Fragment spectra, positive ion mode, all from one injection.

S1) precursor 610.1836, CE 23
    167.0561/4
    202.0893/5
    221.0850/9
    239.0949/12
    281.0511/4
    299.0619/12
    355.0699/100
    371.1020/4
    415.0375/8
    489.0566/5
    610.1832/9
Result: Reads as siloxane background ion. (p = 0.95). It comes off at 1608 s.

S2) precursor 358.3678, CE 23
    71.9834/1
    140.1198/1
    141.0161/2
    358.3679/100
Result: Best ion formula, uncertain: C22H48NO2+. The spectrum may be mixed. It comes off at 1608 s.

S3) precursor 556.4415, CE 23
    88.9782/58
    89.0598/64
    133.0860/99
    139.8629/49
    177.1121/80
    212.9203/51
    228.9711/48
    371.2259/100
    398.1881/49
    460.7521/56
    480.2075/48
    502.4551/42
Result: Composition C28H62NO9+; not identified further. Much of the strong signal is not assigned to this ion. It comes off at 1608 s.

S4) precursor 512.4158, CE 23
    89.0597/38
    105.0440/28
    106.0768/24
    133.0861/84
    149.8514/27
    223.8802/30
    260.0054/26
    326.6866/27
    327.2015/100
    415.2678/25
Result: C26H58NO8+; most likely C26H54O8 as [M+NH4]+. No structure assigned. (p = 0.74) The spectrum may be mixed. It comes off at 1608 s.
Structure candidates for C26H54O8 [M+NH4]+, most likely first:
  0.46 Dodecylheptaglycol, CCCCCCCCCCCCOCCOCCOCCOCCOCCOCCOCCO
  0.03 CCCCCCOCCOCCOCCOCCOCCOCCOCCOCCCCCC
  0.51 not listed
Assigned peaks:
  89.0597 C4H9O2+
  106.0768 C8H10+•
  133.0861 C6H13O3+
  327.2015 C14H31O8+ (C12H27N lost)

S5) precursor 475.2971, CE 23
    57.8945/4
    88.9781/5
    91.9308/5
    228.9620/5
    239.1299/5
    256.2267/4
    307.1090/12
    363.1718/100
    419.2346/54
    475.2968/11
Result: [M+H]+ of C28H43O4P; best candidate, uncertain: bis(2,4-ditert-butylphenyl) hydrogen phosphate, CC(C)(C)c1ccc(OP(=O)(O)Oc2ccc(C(C)(C)C)cc2C(C)(C)C)c(C(C)(C)C)c1. (p = 0.55). It comes off at 1609 s.
Structure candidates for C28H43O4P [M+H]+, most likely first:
  0.55 bis(2,4-ditert-butylphenyl) hydrogen phosphate, CC(C)(C)c1ccc(OP(=O)(O)Oc2ccc(C(C)(C)C)cc2C(C)(C)C)c(C(C)(C)C)c1
  0.45 not listed
Assigned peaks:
  307.1090 C16H20O4P+ (C12H24 lost)
  363.1718 C20H28O4P+ (C8H16 lost)
  419.2346 C24H36O4P+ (C4H8 lost)
  475.2968 C28H44O4P+ (precursor)

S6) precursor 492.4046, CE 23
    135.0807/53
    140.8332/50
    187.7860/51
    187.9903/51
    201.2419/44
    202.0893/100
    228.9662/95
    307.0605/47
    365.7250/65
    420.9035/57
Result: Best ion formula, uncertain: C30H54NO4+. A better scan would help confirm this. Much of the strong signal is not assigned to this ion. It comes off at 1610 s.

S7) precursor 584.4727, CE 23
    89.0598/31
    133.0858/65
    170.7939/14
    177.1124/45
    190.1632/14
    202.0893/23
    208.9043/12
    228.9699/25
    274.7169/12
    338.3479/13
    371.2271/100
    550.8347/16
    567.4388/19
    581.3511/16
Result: Tentatively CCCCCCCCCCCCCCOCCOCCOCCOCCOCCOCCOCCOCCO or a related isomer (C30H62O9, [M+NH4]+). A better scan would help confirm this. (p = 0.55). It comes off at 1610 s.
Structure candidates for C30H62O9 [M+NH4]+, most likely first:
  0.55 CCCCCCCCCCCCCCOCCOCCOCCOCCOCCOCCOCCOCCO
  0.45 not listed
Assigned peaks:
  89.0598 C4H9O2+
  133.0858 C6H13O3+
  177.1124 C8H17O4+
  371.2271 C16H35O9+

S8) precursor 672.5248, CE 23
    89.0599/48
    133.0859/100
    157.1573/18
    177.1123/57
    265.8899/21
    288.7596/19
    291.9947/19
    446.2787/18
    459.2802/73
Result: C34H74NO11+; most likely C34H70O11 as [M+NH4]+. No structure assigned. (p = 0.78). It comes off at 1610 s.
Structure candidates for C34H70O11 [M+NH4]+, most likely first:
  0.49 CCCCCCCCCCCCCCOCCOCCOCCOCCOCCOCCOCCOCCOCCOCCO
  0.51 not listed
Assigned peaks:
  89.0599 C4H9O2+
  133.0859 C6H13O3+
  177.1123 C8H17O4+
  459.2802 C20H43O11+

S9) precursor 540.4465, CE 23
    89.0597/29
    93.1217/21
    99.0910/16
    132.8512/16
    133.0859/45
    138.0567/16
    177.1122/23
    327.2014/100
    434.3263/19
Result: Tentatively CCCCCCCCCCCCCCOCCOCCOCCOCCOCCOCCOCCO or a related isomer (C28H58O8, [M+NH4]+). (p = 0.51). It comes off at 1610 s.
Structure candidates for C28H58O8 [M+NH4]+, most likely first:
  0.44 CCCCCCCCCCCCCCOCCOCCOCCOCCOCCOCCOCCO
  0.56 not listed
Assigned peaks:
  327.2014 C14H31O8+

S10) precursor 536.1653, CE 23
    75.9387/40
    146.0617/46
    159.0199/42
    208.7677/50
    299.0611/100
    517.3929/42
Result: Reads as siloxane background ion. A better scan would help confirm this. (p = 0.93). It comes off at 1611 s.

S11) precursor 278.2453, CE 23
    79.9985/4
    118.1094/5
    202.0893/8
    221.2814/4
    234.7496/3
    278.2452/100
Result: Best ion formula, uncertain: C16H33NNaO+. Another ion of the same compound would help confirm this. It comes off at 1613 s.

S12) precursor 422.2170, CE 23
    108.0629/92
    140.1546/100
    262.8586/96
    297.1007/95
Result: Best ion formula, uncertain: C22H32NO7+. Another ion of the same compound would help confirm this. Much of the strong signal is not assigned to this ion. It comes off at 1614 s.

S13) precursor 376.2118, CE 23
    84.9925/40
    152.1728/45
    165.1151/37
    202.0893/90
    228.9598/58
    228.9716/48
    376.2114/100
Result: Best ion formula, uncertain: C21H30NO5+. Another ion of the same compound would help confirm this. Much of the strong signal is not assigned to this ion. It comes off at 1615 s.

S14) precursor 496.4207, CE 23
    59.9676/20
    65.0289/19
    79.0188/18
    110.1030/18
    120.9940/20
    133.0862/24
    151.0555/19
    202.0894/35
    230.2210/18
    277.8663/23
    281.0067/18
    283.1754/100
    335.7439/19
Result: Tentatively 3,6,9,12,15,18-Hexaoxadotriacontan-1-ol, CCCCCCCCCCCCCCOCCOCCOCCOCCOCCOCCO or a related isomer (C26H54O7, [M+NH4]+). Much of the strong signal is not assigned to this ion. It comes off at 1615 s.

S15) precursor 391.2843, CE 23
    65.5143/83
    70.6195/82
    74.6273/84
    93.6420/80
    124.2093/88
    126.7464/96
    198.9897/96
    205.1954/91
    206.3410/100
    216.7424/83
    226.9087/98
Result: Best ion formula, uncertain: C24H39O4+. A better scan would help confirm this. Much of the strong signal is not assigned to this ion. It comes off at 1616 s.

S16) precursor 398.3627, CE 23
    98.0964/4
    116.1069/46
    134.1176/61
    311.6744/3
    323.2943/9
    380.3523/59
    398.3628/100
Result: Tentatively the lipid FA 18:1 amide of diisopropanolamine (C24H47NO3, [M+H]+). (p = 0.62). It comes off at 1616 s.
Assigned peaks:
  98.0964 C6H12N+
  116.1069 C6H14NO+
  134.1176 C6H16NO2+
  323.2943 C21H39O2+ (C3H9NO lost)
  380.3523 C24H46NO2+ (H2O lost)
  398.3628 C24H48NO3+ (precursor)

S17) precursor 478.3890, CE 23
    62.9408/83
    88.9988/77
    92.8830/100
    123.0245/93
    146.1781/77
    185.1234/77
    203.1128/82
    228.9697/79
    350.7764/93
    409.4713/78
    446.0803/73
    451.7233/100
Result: Best ion formula, uncertain: C29H52NO4+. A better scan would help confirm this. Much of the strong signal is not assigned to this ion. The spectrum may be mixed. It comes off at 1616 s.

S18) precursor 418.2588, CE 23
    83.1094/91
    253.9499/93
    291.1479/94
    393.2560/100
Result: Best ion formula, uncertain: C24H36NO5+. A better scan would help confirm this. It comes off at 1617 s.

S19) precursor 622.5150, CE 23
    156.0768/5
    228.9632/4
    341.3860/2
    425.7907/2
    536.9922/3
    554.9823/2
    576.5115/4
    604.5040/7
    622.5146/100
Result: Reads as inorganic or metal-containing ion. (p = 0.65). It comes off at 1617 s.

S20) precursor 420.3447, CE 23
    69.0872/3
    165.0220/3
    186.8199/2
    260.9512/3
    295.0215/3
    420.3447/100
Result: Composition C24H47NNaO3+; not identified further. Another ion of the same compound would help confirm this. The spectrum may be mixed. It comes off at 1617 s.

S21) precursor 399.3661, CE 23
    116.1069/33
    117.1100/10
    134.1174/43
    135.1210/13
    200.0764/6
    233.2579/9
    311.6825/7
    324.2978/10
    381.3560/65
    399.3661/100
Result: Composition C24H48NO3+; not identified further. What was isolated is the M+1 isotope of that ion. The spectrum may be mixed. It comes off at 1618 s.

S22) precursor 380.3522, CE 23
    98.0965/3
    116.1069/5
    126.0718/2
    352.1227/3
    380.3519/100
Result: Best ion formula, uncertain: C24H46NO2+. (p = 0.84). It comes off at 1618 s.
Structure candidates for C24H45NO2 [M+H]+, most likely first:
  0.16 (1-methylpiperidin-4-yl) (Z)-octadec-9-enoate, CCCCCCCCC=CCCCCCCCC(=O)OC1CCN(C)CC1
  0.04 N-[(3S)-2-methyl-4-oxopentan-3-yl]octadec-9-enamide, CCCCCCCCC=CCCCCCCCC(=O)NC(C(C)=O)C(C)C
  0.03 [(3S)-1-methylpyrrolidin-3-yl]methyl (Z)-octadec-9-enoate, CCCCCCCCC=CCCCCCCCC(=O)OCC1CCN(C)C1
  0.77 not listed
Assigned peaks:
  98.0965 C6H12N+
  116.1069 C6H14NO+
  380.3519 C24H46NO2+ (precursor)

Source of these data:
Sample origin: Homo sapiens
MS platform: Thermo Orbitrap Exploris 240
This injection: strain: HFF-hTERT fibroblasts; time: 48 hours post infection; material: cultured fibroblast cells; treatment: mock infection; infection status: Uninfected
Study: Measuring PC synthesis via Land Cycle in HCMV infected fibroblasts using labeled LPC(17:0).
